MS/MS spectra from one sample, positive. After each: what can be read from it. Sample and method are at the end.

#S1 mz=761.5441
(158.9603,4%)
(240.1858,4%)
(281.1776,4%)
(315.1758,5%)
(353.2388,4%)
(389.2849,5%) = C28H37O+
(393.2974,100%)
(394.3016,22%)
(395.3006,5%)
(443.2544,4%)
(459.2627,4%)
(506.3259,5%) = C25H49NO7P+
(727.5091,22%)
(728.0109,9%)
(728.5185,11%)
(728.9934,6%)
(757.5238,5%)
(758.5540,6%)
(758.5891,6%)
(759.5307,5%)
(759.5707,5%)
(761.5511,49%) = C40H78N2O9P+ (precursor)
Annotation: Tentative composition C40H78N2O9P+. Observed at 547 s.

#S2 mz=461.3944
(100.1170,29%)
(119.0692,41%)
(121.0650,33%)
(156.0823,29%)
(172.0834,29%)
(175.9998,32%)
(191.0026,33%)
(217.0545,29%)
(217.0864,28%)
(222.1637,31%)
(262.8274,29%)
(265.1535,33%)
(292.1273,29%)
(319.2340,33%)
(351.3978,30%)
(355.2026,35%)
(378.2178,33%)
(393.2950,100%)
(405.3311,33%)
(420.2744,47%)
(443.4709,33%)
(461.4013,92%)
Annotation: Losses from the precursor: C4H8 to 405.3311. Low-mass fragments fit 121.0650 C8H9O+, 119.0692 C5H11O3+. Observed at 549 s.

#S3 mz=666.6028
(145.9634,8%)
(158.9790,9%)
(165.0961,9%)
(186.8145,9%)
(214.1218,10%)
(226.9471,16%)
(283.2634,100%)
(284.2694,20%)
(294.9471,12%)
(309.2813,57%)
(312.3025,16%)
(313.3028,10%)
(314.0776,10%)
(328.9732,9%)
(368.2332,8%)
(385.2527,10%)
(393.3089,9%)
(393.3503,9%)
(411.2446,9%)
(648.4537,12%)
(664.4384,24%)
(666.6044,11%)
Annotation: Tentative composition C41H80NO5+. Observed at 554 s.

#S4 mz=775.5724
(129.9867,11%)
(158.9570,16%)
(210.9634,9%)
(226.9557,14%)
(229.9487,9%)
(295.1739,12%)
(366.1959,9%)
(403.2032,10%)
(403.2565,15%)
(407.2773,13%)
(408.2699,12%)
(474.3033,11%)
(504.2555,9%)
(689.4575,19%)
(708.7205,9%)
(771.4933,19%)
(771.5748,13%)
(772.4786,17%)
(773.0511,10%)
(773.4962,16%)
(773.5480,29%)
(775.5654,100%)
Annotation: Tentative composition C44H80NaO9+. Another ion of the same compound would help confirm this. Observed at 560 s.

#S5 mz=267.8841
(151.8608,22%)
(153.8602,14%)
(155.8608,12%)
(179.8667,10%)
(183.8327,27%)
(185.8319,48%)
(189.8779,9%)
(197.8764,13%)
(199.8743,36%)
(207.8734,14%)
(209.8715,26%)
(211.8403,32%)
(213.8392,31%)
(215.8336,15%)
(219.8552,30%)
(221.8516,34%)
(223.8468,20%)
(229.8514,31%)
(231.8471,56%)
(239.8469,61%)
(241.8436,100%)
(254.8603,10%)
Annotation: Reads as inorganic or metal-containing ion. Observed at 566 s.

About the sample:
Acquired on: maXis
Study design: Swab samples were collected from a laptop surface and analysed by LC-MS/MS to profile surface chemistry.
Run type: blank
Title: laptop v3
Tags: Laptop
Repository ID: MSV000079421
